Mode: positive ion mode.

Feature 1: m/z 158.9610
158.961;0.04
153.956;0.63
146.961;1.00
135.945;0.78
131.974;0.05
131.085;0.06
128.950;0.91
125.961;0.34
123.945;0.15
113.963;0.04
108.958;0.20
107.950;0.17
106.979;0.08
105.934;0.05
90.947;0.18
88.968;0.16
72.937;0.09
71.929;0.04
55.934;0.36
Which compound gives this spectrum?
Likely inorganic or metal-containing ion. Confidence 0.80. It comes off at 6.2 min.

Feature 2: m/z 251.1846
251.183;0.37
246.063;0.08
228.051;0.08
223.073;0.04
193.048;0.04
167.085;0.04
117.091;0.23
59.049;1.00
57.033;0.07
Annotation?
Ion C12H27O5+, likely [M+H]+ of C12H26O5; structure open. Likely class: Organooxygen compounds. A better scan would help confirm this. Confidence 0.91. It comes off at 6.6 min.
Assigned peaks: 57.033 = C3H5O+ | 59.049 = C3H7O+ | 117.091 = C6H13O2+ | 251.183 = precursor
Chance of each structure for C12H26O5 [M+H]+: 0.43 Tetrapropylene glycol, CC(O)COC(C)COC(C)COC(C)CO | 0.05 CC(O)COC(C)COCC(C)OCC(C)O | 0.52 something else

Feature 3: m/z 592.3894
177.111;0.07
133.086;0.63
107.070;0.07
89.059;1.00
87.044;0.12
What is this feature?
Ion C26H58NO13+, likely [M+NH4]+ of C26H54O13; structure open. Likely class: Organooxygen compounds. Confidence 0.76. It comes off at 6.9 min.
Assigned peaks: 87.044 = C4H7O2+ | 89.059 = C4H9O2+ | 107.070 = C4H11O3+ | 133.086 = C6H13O3+ | 177.111 = C8H17O4+
Chance of each structure for C26H54O13 [M+NH4]+: 0.43 CCOCCOCCOCCOCCOCCOCCOCCOCCOCCOCCOCCOCCO | 0.05 OCCOCCOCCOCCOCCOCCCCOCCOCCOCCOCCOCCOCCO | 0.52 something else

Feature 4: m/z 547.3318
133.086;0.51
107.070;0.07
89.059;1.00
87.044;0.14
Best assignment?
[M+H]+ of C24H50O13, probably dodecaethylene glycol, OCCOCCOCCOCCOCCOCCOCCOCCOCCOCCOCCOCCO. Likely class: Organooxygen compounds. Confidence 0.84. It comes off at 6.9 min.
Assigned peaks: 87.044 = C4H7O2+ | 89.059 = C4H9O2+ (piece *CCOCCO) | 107.070 = C4H11O3+ (piece *OCCOCCO) | 133.086 = C6H13O3+ (piece *CCOCCOCCO)
Chance of each structure for C24H50O13 [M+H]+: 0.84 dodecaethylene glycol, OCCOCCOCCOCCOCCOCCOCCOCCOCCOCCOCCOCCO | 0.16 something else

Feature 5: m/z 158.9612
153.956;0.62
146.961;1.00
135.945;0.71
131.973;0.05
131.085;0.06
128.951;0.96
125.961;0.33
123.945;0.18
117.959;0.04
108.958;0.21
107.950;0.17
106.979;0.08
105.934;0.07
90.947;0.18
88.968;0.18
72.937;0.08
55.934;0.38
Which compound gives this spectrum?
Likely inorganic or metal-containing ion. Confidence 0.80. It comes off at 7.0 min.

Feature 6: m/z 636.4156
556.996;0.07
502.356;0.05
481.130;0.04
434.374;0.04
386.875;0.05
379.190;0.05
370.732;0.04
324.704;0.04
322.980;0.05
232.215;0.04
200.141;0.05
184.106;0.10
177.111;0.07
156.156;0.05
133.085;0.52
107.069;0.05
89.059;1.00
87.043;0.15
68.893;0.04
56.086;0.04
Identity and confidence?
Best ion formula, uncertain: C28H62NO14+. This spectrum alone may not be enough to confirm it. Confidence 0.71. It comes off at 7.1 min.
Assigned peaks: 87.043 = C4H7O2+ | 89.059 = C4H9O2+ | 133.085 = C6H13O3+ | 177.111 = C8H17O4+
Chance of each structure for C28H58O14 [M+NH4]+: 0.30 COCCOCCOCCOCCOCCOCCOCCOCCOCCOCCOCCOCCOCCOC | 0.70 something else

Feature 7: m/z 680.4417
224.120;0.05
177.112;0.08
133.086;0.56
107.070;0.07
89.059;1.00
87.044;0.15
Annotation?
Ion C30H66NO15+, likely [M+NH4]+ of C30H62O15; structure open. Likely class: Organooxygen compounds. Confidence 0.86. It comes off at 7.5 min.
Assigned peaks: 87.044 = C4H7O2+ | 89.059 = C4H9O2+ | 107.070 = C4H11O3+ | 133.086 = C6H13O3+ | 177.112 = C8H17O4+
Chance of each structure for C30H62O15 [M+NH4]+: 0.43 CCOCCOCCOCCOCCOCCOCCOCCOCCOCCOCCOCCOCCOCCOCCO | 0.17 OCCOCCOCCOCCOCCOCCOCCCCOCCOCCOCCOCCOCCOCCOCCO | 0.40 something else

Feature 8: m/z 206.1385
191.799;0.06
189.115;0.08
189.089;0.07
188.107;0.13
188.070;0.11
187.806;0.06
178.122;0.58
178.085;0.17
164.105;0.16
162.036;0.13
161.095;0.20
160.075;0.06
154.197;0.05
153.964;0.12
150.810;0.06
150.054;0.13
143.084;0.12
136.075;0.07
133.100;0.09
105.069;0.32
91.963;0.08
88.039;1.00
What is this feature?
The ion is C9H20NO4+. A better scan would help confirm this. It comes off at 7.7 min.

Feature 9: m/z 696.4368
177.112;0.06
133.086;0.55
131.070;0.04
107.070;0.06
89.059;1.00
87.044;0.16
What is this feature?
[M+NH4]+ of C30H62O16, probably HO-PEG15-OH, OCCOCCOCCOCCOCCOCCOCCOCCOCCOCCOCCOCCOCCOCCOCCO. Likely class: Organooxygen compounds. Confidence 0.89. It comes off at 7.8 min.
Assigned peaks: 87.044 = C4H7O2+ | 89.059 = C4H9O2+ (piece *CCOCCO) | 107.070 = C4H11O3+ (piece *OCCOCCO) | 131.070 = C6H11O3+ | 133.086 = C6H13O3+ (piece *CCOCCOCCO) | 177.112 = C8H17O4+ (piece *CCOCCOCCOCCO)
Chance of each structure for C30H62O16 [M+NH4]+: 0.89 HO-PEG15-OH, OCCOCCOCCOCCOCCOCCOCCOCCOCCOCCOCCOCCOCCOCCOCCO | 0.11 something else

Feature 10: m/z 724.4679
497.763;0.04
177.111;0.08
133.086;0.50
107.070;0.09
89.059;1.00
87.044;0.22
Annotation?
Best ion formula, uncertain: C32H70NO16+. Confidence 0.59. It comes off at 7.8 min.
Assigned peaks: 87.044 = C4H7O2+ | 89.059 = C4H9O2+ | 107.070 = C4H11O3+ | 133.086 = C6H13O3+ | 177.111 = C8H17O4+
Chance of each structure for C32H66O16 [M+NH4]+: 0.11 OCCOCCOCCOCCOCCOCCOCCOCCCCOCCOCCOCCOCCOCCOCCOCCO (in silico) | 0.04 CCOCCOCCOCCOCCOCCOCCOCCOCCOCCOCCOCCOCCOCCOCCOCCO | 0.85 something else

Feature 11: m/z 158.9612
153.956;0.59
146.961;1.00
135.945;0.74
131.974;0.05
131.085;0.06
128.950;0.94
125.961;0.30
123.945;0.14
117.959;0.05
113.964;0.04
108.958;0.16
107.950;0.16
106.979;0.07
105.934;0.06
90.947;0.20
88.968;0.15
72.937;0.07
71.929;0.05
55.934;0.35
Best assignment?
Likely inorganic or metal-containing ion. Confidence 0.80. It comes off at 7.9 min.

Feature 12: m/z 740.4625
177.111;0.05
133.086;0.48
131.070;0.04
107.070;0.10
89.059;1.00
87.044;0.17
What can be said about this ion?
[M+NH4]+ of C32H66O17, probably HO-PEG16-OH, OCCOCCOCCOCCOCCOCCOCCOCCOCCOCCOCCOCCOCCOCCOCCOCCO. Likely class: Organooxygen compounds. Confidence 0.83. It comes off at 8.1 min.
Assigned peaks: 87.044 = C4H7O2+ | 89.059 = C4H9O2+ (piece *CCOCCO) | 107.070 = C4H11O3+ (piece *OCCOCCO) | 131.070 = C6H11O3+ | 133.086 = C6H13O3+ (piece *CCOCCOCCO) | 177.111 = C8H17O4+ (piece *CCOCCOCCOCCO)
Chance of each structure for C32H66O17 [M+NH4]+: 0.83 HO-PEG16-OH, OCCOCCOCCOCCOCCOCCOCCOCCOCCOCCOCCOCCOCCOCCOCCOCCO | 0.17 something else

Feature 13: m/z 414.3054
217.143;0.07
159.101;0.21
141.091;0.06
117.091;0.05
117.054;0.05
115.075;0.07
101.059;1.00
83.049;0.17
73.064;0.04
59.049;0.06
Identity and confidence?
Best ion formula, uncertain: C19H44NO8+. Confidence 0.68. It comes off at 8.2 min.
Assigned peaks: 59.049 = C3H7O+ | 73.064 = C4H9O+ | 83.049 = C5H7O+ | 101.059 = C5H9O2+ | 115.075 = C6H11O2+ | 117.054 = C5H9O3+ | 117.091 = C6H13O2+ | 141.091 = C8H13O2+ | 159.101 = C8H15O3+ | 217.143 = C11H21O4+

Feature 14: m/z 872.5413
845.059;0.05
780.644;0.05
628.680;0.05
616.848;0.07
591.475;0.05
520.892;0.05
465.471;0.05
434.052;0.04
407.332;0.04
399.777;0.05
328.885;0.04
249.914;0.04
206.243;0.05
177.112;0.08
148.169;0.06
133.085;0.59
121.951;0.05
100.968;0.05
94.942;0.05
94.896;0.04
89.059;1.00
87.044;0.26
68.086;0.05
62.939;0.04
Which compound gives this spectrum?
Small ions: 133.085 C6H13O3+, 89.059 C4H9O2+, 87.044 C4H7O2+. No formula scored well. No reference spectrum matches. It comes off at 8.8 min.

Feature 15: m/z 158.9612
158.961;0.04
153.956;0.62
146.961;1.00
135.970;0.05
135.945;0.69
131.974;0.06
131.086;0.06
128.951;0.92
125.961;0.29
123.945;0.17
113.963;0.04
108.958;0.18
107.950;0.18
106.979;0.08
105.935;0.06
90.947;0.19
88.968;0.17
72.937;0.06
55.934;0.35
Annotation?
Likely inorganic or metal-containing ion. Confidence 0.80. It comes off at 8.8 min.

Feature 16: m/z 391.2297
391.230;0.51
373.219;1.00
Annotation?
Best ion formula, uncertain: C17H36NaO8+. Confidence 0.52. It comes off at 9.2 min.
Assigned peaks: 373.219 = C17H34NaO7+ (loss of H2O) | 391.230 = precursor

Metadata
Source given for the study: environmental samples
MS platform: Q Exactive
Preparation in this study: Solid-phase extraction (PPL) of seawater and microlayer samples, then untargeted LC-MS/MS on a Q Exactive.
Sample metadata: setting: seaspray mesocosm; extract: solid-phase extraction (PPL); material: filter
Project: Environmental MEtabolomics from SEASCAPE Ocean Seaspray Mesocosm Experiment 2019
